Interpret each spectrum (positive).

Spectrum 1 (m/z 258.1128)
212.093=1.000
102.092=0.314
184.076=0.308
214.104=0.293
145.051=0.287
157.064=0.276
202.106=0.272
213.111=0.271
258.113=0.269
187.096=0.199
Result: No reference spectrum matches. Formula: undetermined. Fragments with one fitting formula: 102.092 C5H12NO+. tR 167 s.

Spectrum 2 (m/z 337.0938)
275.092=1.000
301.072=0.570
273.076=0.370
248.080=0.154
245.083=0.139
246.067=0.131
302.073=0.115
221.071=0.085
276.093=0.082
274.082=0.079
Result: Tentative composition C17H13N4O4+. Estimated probability 0.54. tR 173 s.
Peak assignments: 301.072: C17H9N4O2+ loss of 2 H2O; 275.092: C16H11N4O+ loss of CH2O3; 273.076: C13H11N3O4+•; 246.067: C15H8N3O+ loss of C2H5NO3; 245.083: C15H9N4+ loss of C2H4O4; 221.071: C14H9N2O+
Chance of each structure for C17H12N4O4 [M+H]+: O=C(O)c1ccc(C(=O)O)c(Nc2nccc(-c3cccnc3)n2)c1 (in silico): 6%; CCc1c(C(=O)O)cc(C#N)c(Nc2ccccc2[N+](=O)[O-])c1C#N (in silico): 4%; not listed: 90%

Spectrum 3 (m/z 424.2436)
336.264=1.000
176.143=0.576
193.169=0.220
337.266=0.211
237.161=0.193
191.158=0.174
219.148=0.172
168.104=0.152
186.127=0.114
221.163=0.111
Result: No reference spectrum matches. Ranked ion formulas (unconfirmed): C21H34N3O6+ 0.10. tR 178 s.

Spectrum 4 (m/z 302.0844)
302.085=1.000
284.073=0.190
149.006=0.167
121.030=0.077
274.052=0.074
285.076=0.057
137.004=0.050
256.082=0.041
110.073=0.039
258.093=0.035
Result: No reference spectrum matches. Formula: undetermined. tR 179 s.

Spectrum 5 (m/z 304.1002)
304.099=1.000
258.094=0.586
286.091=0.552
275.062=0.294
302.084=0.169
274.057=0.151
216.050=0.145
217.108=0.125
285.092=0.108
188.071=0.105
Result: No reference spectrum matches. Formula: undetermined. Neutral losses: H2O to 286.091. tR 185 s.

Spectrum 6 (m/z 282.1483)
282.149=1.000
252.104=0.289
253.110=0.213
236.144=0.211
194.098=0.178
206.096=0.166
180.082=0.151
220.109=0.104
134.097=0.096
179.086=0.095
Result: Ion C18H20NO2+, likely [M+H]+ of C18H19NO2; structure open. tR 193 s.

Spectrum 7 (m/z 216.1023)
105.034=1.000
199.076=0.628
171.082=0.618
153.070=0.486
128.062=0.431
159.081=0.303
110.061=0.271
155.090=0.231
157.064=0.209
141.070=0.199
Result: Ion C13H14NO2+, likely [M+H]+ of C13H13NO2; structure open. Estimated probability 0.74. tR 208 s.
Peak assignments: 199.076: C13H11O2+ loss of NH3; 159.081: C11H11O+ loss of C2H3NO; 153.070: C12H9+ loss of CH5NO2; 141.070: C11H9+ loss of C2H5NO2; 128.062: C10H8+•; 110.061: C6H8NO+; 105.034: C7H5O+

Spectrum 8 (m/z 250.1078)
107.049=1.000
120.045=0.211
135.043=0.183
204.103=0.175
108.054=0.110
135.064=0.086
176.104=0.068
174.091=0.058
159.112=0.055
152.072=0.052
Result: Tentative composition C13H16NO4+. Estimated probability 0.68. tR 213 s.
Peak assignments: 204.103: C12H14NO2+ loss of CH2O2; 174.091: C11H12NO+ loss of C2H4O3; 135.043: C8H7O2+; 120.045: C7H6NO+; 107.049: C7H7O+

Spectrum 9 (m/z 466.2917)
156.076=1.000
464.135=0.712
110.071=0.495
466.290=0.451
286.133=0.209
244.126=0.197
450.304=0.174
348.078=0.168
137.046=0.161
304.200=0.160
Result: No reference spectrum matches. Formula: undetermined. Fragments with one fitting formula: 110.071 C5H8N3+. tR 223 s.

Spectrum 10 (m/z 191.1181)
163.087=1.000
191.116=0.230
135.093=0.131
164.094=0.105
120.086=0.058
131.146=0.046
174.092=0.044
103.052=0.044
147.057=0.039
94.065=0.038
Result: Ion C11H15N2O+, likely [M+H]+ of C11H14N2O; structure open. Estimated probability 0.84. tR 241 s.
Peak assignments: 174.092: C11H12NO+ loss of NH3; 164.094: C9H12N2O+•; 163.087: C9H11N2O+ loss of C2H4

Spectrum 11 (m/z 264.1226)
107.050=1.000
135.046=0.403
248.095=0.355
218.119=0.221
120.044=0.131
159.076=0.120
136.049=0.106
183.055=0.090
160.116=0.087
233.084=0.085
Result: Ion C14H18NO4+, likely [M+H]+ of C14H17NO4; structure open. Estimated probability 0.82. tR 241 s.
Peak assignments: 218.119: C13H16NO2+ loss of CH2O2; 107.050: C7H7O+
Chance of each structure for C14H17NO4 [M+H]+: CCOC(=O)C=C(C)NC(C(=O)O)c1ccccc1: 10%; not listed: 90%

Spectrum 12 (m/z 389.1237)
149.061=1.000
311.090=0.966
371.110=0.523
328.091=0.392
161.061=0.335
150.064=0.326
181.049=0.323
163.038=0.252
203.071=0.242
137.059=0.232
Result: Composition C20H21O8+; not identified further. A better scan would help confirm this. tR 244 s.

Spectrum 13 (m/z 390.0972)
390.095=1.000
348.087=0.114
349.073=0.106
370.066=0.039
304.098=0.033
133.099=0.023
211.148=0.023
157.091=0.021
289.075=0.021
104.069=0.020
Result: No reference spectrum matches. Formula: undetermined. Neutral losses: C2H2O to 348.087, C3H2O3 to 304.098. tR 247 s.

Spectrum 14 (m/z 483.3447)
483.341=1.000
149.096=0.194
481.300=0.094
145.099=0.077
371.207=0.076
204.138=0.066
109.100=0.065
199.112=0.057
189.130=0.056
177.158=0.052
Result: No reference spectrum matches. Formula: undetermined. Fragments with one fitting formula: 149.096 C10H13O+. tR 350 s.

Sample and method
Organism: Mus musculus
Mass spectrometer: impact
Sample metadata: health: healthy; material: caecum tissue; extract: methanol-water (1:1); method: C18 RP-UHPLC, Bruker Maxis Impact, positive ESI
Project: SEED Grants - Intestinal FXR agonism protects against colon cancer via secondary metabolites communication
